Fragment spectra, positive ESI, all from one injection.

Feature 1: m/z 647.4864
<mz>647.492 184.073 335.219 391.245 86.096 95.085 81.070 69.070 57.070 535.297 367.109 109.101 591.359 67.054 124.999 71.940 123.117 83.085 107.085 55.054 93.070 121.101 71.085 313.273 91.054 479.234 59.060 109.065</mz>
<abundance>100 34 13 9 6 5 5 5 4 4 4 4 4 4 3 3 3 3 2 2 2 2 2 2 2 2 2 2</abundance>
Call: By mass alone: 109.101 C8H13+, 107.085 C8H11+, 95.085 C7H11+, 93.070 C7H9+, 91.054 C7H7+, 86.096 C5H12N+, 83.085 C6H11+, 81.070 C6H9+, 71.085 C5H11+, 69.070 C5H9+, 67.054 C5H7+, 59.060 C2H7N2+, 57.070 C4H9+, 55.054 C4H7+. tR 7.7 min. CE 32.

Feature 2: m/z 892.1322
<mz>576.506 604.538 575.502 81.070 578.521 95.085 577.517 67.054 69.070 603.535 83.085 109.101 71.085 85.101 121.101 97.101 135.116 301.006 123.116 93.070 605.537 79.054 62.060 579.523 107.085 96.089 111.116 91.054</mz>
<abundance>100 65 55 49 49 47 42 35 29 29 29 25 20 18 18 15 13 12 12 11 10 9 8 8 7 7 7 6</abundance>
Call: By mass alone: 135.116 C10H15+, 111.116 C8H15+, 109.101 C8H13+, 107.085 C8H11+, 97.101 C7H13+, 95.085 C7H11+, 93.070 C7H9+, 91.054 C7H7+, 85.101 C6H13+, 83.085 C6H11+, 81.070 C6H9+, 79.054 C6H7+, 71.085 C5H11+, 69.070 C5H9+, 67.054 C5H7+, 62.060 C2H8NO+. tR 9.9 min. CE 32.

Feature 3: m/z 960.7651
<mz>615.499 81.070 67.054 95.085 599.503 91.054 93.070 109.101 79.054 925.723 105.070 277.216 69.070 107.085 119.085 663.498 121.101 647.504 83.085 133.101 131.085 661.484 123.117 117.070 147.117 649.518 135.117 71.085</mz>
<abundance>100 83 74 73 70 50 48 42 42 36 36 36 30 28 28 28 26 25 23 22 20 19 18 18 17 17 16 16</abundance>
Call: Losses from the precursor: H2O + NH3 to 925.723. By mass alone: 147.117 C11H15+, 135.117 C10H15+, 133.101 C10H13+, 131.085 C10H11+, 119.085 C9H11+, 117.070 C9H9+, 109.101 C8H13+, 107.085 C8H11+, 105.070 C8H9+, 95.085 C7H11+, 93.070 C7H9+, 91.054 C7H7+, 83.085 C6H11+, 81.070 C6H9+, 79.054 C6H7+, 71.085 C5H11+, 69.070 C5H9+, 67.054 C5H7+. tR 9.3 min. CE 32.

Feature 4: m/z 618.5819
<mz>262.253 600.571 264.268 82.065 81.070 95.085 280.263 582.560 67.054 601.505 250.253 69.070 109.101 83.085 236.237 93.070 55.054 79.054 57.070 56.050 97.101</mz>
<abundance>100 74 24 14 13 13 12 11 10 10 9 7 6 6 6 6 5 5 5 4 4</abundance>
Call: Tentatively the lipid Cer 40:3;O2 (C40H75NO3, [M+H]+). tR 9.0 min. CE 32.
Fragment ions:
- 600.571 C40H74NO2+
- 582.560 C40H72NO+
- 280.263 C18H34NO+
- 264.268 C18H34N+
- 262.253 C18H32N+
- 250.253 C17H32N+
- 236.237 C16H30N+
- 109.101 C8H13+
- 97.101 C7H13+
- 95.085 C7H11+
- 93.070 C7H9+
- 83.085 C6H11+
- 82.065 C5H8N+
- 81.070 C6H9+
- 79.054 C6H7+
- 69.070 C5H9+
- 67.054 C5H7+
- 57.070 C4H9+
- 56.050 C3H6N+
- 55.054 C4H7+

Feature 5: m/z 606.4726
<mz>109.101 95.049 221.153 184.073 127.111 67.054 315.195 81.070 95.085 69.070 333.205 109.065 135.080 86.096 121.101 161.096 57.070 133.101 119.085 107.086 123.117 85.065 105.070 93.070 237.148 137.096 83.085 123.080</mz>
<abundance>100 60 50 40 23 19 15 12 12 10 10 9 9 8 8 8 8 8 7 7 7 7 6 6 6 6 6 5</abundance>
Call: Ranked ion formulas (unconfirmed): C36H64NO6+ (score 0.88, explains 100%). If C36H64NO6+: fragments: 333.205 C20H29O4+, 315.195 C20H27O3+, 237.148 C14H21O3+, 221.153 C14H21O2+, 161.096 C11H13O+, 137.096 C9H13O+, 135.080 C9H11O+, 133.101 C10H13+, 127.111 C8H15O+, 119.085 C9H11+, 109.101 C8H13+, 109.065 C7H9O+, 107.086 C8H11+, 105.070 C8H9+, 95.085 C7H11+, 95.049 C6H7O+, 93.070 C7H9+, 85.065 C5H9O+, 83.085 C6H11+, 81.070 C6H9+, 69.070 C5H9+, 67.054 C5H7+, 57.070 C4H9+. tR 7.5 min. CE 32.

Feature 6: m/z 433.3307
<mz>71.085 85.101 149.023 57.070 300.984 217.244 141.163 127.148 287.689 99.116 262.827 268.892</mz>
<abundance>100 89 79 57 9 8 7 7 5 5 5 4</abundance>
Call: C27H45O4+; most likely C27H44O4 as [M+H]+. No structure assigned. Class: Benzene and substituted derivatives. tR 8.4 min. CE 32.
Chance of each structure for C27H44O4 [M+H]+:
- CC(C)CCCCCCCOC(=O)c1ccccc1C(=O)OCCCCCCC(C)C: 14%
- 2-O-decyl 1-O-nonyl benzene-1,2-dicarboxylate, CCCCCCCCCCOC(=O)c1ccccc1C(=O)OCCCCCCCCC: 9%
- something else: 77%
Fragment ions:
- 149.023 C8H5O3+
- 141.163 C10H21+
- 127.148 C9H19+
- 99.116 C7H15+
- 85.101 C6H13+
- 71.085 C5H11+
- 57.070 C4H9+

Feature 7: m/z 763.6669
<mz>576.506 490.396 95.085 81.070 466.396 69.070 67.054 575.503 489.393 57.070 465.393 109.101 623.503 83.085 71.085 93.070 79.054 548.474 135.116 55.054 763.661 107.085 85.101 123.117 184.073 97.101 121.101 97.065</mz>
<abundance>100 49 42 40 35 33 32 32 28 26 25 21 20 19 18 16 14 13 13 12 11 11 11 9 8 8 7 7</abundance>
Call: The ion is C47H88NO6+. Class: Glycerolipids. The selected precursor is its M+1 isotope peak. tR 9.6 min. CE 32.

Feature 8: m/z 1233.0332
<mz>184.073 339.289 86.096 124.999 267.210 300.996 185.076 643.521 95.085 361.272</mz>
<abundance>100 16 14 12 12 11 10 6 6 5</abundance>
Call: By mass alone: 95.085 C7H11+, 86.096 C5H12N+. tR 8.9 min. CE 32.

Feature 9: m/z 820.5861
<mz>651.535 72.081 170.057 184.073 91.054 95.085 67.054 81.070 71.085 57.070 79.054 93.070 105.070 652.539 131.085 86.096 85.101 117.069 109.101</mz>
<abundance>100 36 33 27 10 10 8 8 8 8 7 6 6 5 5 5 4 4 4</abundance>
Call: Ion formula probably C45H84NNaO8P+. tR 8.6 min. CE 32.
Fragment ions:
- 131.085 C10H11+
- 117.069 C9H9+
- 109.101 C8H13+
- 105.070 C8H9+
- 95.085 C7H11+
- 93.070 C7H9+
- 91.054 C7H7+
- 86.096 C5H12N+
- 85.101 C6H13+
- 81.070 C6H9+
- 79.054 C6H7+
- 72.081 C4H10N+
- 71.085 C5H11+
- 67.054 C5H7+
- 57.070 C4H9+

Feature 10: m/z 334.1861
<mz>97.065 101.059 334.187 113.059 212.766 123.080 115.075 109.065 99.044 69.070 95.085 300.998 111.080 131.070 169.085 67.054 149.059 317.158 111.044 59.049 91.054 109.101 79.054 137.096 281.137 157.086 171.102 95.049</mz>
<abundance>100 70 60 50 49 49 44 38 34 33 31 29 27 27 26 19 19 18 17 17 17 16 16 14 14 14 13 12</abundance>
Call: C15H28NO7+; most likely C15H24O7 as [M+NH4]+. No structure assigned. tR 9.8 min. CE 32.
Fragment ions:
- 334.187 C15H28NO7+ (precursor)
- 317.158 C15H25O7+
- 281.137 C15H21O5+
- 171.102 C9H15O3+
- 169.085 C9H13O3+
- 157.086 C8H13O3+
- 149.059 C9H9O2+
- 137.096 C9H13O+
- 131.070 C6H11O3+
- 115.075 C6H11O2+
- 113.059 C6H9O2+
- 111.080 C7H11O+
- 111.044 C6H7O2+
- 109.101 C8H13+
- 109.065 C7H9O+
- 101.059 C5H9O2+
- 99.044 C5H7O2+
- 97.065 C6H9O+
- 95.085 C7H11+
- 95.049 C6H7O+
- 91.054 C7H7+
- 79.054 C6H7+
- 69.070 C5H9+
- 67.054 C5H7+
- 59.049 C3H7O+

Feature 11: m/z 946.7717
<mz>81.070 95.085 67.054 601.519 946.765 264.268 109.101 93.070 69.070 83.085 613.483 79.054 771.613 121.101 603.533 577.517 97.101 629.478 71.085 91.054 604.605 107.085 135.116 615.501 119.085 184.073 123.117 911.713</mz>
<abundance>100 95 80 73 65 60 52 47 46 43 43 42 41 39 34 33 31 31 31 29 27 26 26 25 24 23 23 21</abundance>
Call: Ion formula probably C57H104NO9+. Another ion of the same compound would help confirm this. tR 9.1 min. CE 32.
Fragment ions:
- 946.765 C57H104NO9+ (precursor)
- 771.613 C48H83O7+
- 629.478 C39H65O6+
- 615.501 C39H67O5+
- 613.483 C39H65O5+
- 604.605 C40H78NO2+
- 603.533 C39H71O4+
- 601.519 C39H69O4+
- 577.517 C37H69O4+
- 264.268 C18H34N+
- 184.073 C9H12O4+•
- 135.116 C10H15+
- 119.085 C9H11+
- 109.101 C8H13+
- 107.085 C8H11+
- 97.101 C7H13+
- 95.085 C7H11+
- 93.070 C7H9+
- 91.054 C7H7+
- 83.085 C6H11+
- 81.070 C6H9+
- 79.054 C6H7+
- 71.085 C5H11+
- 69.070 C5H9+
- 67.054 C5H7+

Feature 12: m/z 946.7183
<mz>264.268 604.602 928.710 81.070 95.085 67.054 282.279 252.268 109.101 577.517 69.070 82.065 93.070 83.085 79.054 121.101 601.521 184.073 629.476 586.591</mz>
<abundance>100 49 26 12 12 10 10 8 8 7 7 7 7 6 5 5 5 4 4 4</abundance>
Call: C52H100NO13+; most likely C52H99NO13 as [M+H]+. No structure assigned. Class: Sphingolipids. tR 9.2 min. CE 32.
Fragment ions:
- 928.710 C52H98NO12+
- 604.602 C40H78NO2+
- 586.591 C40H76NO+
- 577.517 C37H69O4+
- 282.279 C18H36NO+
- 264.268 C18H34N+
- 252.268 C17H34N+
- 109.101 C8H13+
- 95.085 C7H11+
- 93.070 C7H9+
- 83.085 C6H11+
- 82.065 C5H8N+
- 81.070 C6H9+
- 79.054 C6H7+
- 69.070 C5H9+
- 67.054 C5H7+

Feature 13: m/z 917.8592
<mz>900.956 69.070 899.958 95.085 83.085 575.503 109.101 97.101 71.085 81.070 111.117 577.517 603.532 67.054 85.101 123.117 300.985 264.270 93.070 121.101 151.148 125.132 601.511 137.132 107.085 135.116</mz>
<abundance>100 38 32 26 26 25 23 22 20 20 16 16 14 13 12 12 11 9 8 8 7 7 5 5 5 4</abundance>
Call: By mass alone: 151.148 C11H19+, 125.132 C9H17+, 111.117 C8H15+, 109.101 C8H13+, 97.101 C7H13+, 95.085 C7H11+, 93.070 C7H9+, 85.101 C6H13+, 83.085 C6H11+, 81.070 C6H9+, 71.085 C5H11+, 69.070 C5H9+, 67.054 C5H7+. tR 10.0 min. CE 32.

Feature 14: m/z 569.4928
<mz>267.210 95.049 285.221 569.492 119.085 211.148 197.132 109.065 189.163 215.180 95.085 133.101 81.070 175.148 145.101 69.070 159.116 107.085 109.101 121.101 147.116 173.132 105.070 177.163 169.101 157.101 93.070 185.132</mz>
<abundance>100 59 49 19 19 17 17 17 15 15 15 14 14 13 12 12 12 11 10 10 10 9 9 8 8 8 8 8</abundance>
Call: Ion formula probably C38H65O3+. tR 8.9 min. CE 32.
Fragment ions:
- 569.492 C38H65O3+ (precursor)
- 285.221 C20H29O+
- 267.210 C20H27+
- 215.180 C16H23+
- 211.148 C16H19+
- 197.132 C15H17+
- 189.163 C14H21+
- 185.132 C14H17+
- 177.163 C13H21+
- 175.148 C13H19+
- 173.132 C13H17+
- 169.101 C13H13+
- 159.116 C12H15+
- 157.101 C12H13+
- 147.116 C11H15+
- 145.101 C11H13+
- 133.101 C10H13+
- 119.085 C9H11+
- 109.101 C8H13+
- 109.065 C7H9O+
- 107.085 C8H11+
- 105.070 C8H9+
- 95.085 C7H11+
- 95.049 C6H7O+
- 93.070 C7H9+
- 81.070 C6H9+
- 69.070 C5H9+

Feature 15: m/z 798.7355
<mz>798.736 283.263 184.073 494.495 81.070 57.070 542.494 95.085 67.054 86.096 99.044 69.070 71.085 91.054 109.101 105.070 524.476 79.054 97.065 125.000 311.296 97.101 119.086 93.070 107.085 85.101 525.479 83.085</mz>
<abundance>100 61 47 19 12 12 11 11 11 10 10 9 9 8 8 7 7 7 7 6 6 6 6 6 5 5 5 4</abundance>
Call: By mass alone: 119.086 C9H11+, 109.101 C8H13+, 107.085 C8H11+, 105.070 C8H9+, 97.101 C7H13+, 95.085 C7H11+, 93.070 C7H9+, 91.054 C7H7+, 86.096 C5H12N+, 85.101 C6H13+, 83.085 C6H11+, 81.070 C6H9+, 79.054 C6H7+, 71.085 C5H11+, 69.070 C5H9+, 67.054 C5H7+, 57.070 C4H9+. tR 10.0 min. CE 32.

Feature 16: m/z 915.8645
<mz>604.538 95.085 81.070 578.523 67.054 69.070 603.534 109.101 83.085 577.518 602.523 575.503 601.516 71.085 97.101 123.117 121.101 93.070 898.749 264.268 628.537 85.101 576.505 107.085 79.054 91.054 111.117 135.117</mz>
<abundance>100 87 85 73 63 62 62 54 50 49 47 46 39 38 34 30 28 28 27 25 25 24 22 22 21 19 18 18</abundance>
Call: By mass alone: 135.117 C10H15+, 111.117 C8H15+, 109.101 C8H13+, 107.085 C8H11+, 97.101 C7H13+, 95.085 C7H11+, 93.070 C7H9+, 91.054 C7H7+, 85.101 C6H13+, 83.085 C6H11+, 81.070 C6H9+, 79.054 C6H7+, 71.085 C5H11+, 69.070 C5H9+, 67.054 C5H7+. tR 9.9 min. CE 32.

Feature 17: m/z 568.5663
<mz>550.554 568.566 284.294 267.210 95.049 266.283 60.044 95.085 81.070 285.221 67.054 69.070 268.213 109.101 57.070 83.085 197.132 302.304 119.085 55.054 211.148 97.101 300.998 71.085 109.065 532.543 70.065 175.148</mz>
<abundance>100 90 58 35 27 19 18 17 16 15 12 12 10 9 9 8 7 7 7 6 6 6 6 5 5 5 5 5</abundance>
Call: Likely the lipid Cer 36:0;O2 (C36H73NO3, [M+H]+). tR 9.1 min. CE 32.
Fragment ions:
- 568.566 C36H74NO3+ (precursor)
- 550.554 C36H72NO2+
- 532.543 C36H70NO+
- 302.304 C18H40NO2+
- 284.294 C18H38NO+
- 266.283 C18H36N+
- 175.148 C13H19+
- 119.085 C9H11+
- 109.101 C8H13+
- 109.065 C7H9O+
- 97.101 C7H13+
- 95.085 C7H11+
- 95.049 C6H7O+
- 83.085 C6H11+
- 81.070 C6H9+
- 71.085 C5H11+
- 70.065 C4H8N+
- 69.070 C5H9+
- 67.054 C5H7+
- 60.044 C2H6NO+
- 57.070 C4H9+
- 55.054 C4H7+

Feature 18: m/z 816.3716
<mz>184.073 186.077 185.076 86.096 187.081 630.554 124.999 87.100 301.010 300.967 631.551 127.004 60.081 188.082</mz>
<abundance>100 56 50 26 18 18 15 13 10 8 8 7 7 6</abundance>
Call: By mass alone: 86.096 C5H12N+, 60.081 C3H10N+. tR 8.7 min. CE 32.

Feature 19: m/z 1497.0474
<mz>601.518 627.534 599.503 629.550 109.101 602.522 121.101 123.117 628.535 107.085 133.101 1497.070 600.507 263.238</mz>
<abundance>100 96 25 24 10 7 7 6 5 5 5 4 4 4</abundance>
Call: The ion is C83H152NO17P2+. Much of the strong signal is not assigned to this ion. tR 9.7 min. CE 32.

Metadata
Organism or sample type: Mus musculus
MS platform: Thermo Q Exactive HF hybrid Orbitrap
Run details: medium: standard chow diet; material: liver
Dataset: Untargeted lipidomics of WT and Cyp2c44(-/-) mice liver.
